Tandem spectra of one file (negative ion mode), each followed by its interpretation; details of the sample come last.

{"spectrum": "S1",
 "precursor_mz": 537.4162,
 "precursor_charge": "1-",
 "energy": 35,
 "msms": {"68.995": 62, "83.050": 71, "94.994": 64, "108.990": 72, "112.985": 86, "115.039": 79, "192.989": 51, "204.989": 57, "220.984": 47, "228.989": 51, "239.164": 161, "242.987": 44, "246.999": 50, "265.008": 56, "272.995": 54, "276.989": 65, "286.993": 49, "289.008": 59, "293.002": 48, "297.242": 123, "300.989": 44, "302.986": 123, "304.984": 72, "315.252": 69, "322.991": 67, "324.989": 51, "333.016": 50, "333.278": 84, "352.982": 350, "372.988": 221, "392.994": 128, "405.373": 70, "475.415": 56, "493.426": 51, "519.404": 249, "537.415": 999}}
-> The ion is C32H57O6-. A better scan would help confirm this. The spectrum may be mixed. Elutes at 678 s.

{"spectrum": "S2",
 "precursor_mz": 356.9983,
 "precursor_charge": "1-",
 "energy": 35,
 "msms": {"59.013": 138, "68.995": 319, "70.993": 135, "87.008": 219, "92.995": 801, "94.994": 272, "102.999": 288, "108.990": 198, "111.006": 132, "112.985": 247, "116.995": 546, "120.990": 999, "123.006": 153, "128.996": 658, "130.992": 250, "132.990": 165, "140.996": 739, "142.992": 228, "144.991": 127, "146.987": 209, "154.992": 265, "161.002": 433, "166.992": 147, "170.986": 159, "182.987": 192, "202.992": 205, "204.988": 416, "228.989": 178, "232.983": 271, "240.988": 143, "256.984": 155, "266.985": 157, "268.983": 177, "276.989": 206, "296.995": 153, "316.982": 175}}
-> Reads as metal adduct ion. Elutes at 678 s.

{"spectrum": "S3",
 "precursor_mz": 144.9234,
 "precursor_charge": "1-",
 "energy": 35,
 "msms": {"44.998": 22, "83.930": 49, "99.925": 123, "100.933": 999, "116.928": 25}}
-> Reads as inorganic or metal-containing ion. Elutes at 679 s.

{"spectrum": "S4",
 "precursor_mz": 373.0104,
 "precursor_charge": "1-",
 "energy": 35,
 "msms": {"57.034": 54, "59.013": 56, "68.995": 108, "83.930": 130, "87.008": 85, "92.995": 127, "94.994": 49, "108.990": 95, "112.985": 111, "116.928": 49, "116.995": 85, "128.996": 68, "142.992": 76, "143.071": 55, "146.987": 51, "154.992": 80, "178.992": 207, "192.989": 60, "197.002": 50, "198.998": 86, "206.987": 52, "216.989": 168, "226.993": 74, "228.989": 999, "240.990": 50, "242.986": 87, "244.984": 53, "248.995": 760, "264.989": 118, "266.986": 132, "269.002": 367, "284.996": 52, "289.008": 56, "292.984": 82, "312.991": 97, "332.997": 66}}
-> Unassigned. Elutes at 679 s.

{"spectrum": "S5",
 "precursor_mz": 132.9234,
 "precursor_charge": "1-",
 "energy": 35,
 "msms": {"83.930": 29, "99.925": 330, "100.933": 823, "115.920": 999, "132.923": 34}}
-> Reads as inorganic or metal-containing ion. Elutes at 680 s.

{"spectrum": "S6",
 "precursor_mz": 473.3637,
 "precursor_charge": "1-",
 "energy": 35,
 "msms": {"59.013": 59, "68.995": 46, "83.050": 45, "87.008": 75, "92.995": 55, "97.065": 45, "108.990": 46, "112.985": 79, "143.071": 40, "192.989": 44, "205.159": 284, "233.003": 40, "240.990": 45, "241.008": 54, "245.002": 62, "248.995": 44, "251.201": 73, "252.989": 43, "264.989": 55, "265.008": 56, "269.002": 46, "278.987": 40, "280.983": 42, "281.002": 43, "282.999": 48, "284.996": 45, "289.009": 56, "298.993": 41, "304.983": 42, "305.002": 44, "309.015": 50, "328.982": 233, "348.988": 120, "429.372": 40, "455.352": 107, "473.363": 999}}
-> Best ion formula, uncertain: C30H49O4-. The spectrum may be mixed. Elutes at 680 s.

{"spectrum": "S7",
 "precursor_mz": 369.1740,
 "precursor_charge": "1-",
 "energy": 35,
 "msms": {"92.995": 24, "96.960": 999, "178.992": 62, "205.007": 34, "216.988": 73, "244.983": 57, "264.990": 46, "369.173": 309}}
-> [M-H]- of C19H30O5S; a weak lead is epiandrosterone sulfate, CC12CCC3C(CCC4CC(OS(=O)(=O)O)CCC43C)C1CCC2=O or something close to it. Likely class: Steroids and steroid derivatives. The spectrum may be mixed. Elutes at 680 s.
Chance of each structure for C19H30O5S [M-H]-: epiandrosterone sulfate, CC12CCC3C(CCC4CC(OS(=O)(=O)O)CCC43C)C1CCC2=O 0.50; 4-androsten-3beta,17beta-diol 17-sulfate, CC12CCC(O)C=C1CCC1C2CCC2(C)C(OS(=O)(=O)O)CCC12 0.07; CC12CCCCC1=CCC1C2CCC2(C(O)OS(=O)(=O)O)CCCC12 0.05; something else 0.38
Fragment ions: 369.173 C19H29O5S- precursor; 96.960 HO4S-

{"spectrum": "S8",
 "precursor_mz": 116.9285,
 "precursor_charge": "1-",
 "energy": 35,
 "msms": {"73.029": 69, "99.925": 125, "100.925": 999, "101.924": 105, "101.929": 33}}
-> Reads as inorganic or metal-containing ion. Elutes at 681 s.

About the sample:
Organism: Homo sapiens
Acquired on: Thermo Orbitrap Fusion Lumos Tribrid
Method: reversed-phase negative
Clinical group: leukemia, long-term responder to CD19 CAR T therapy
Time: day 28 after CAR T infusion
Treatment: CD19 CAR T cell therapy
Material: bone marrow serum
Run details: outcome: Long-term responders
Title: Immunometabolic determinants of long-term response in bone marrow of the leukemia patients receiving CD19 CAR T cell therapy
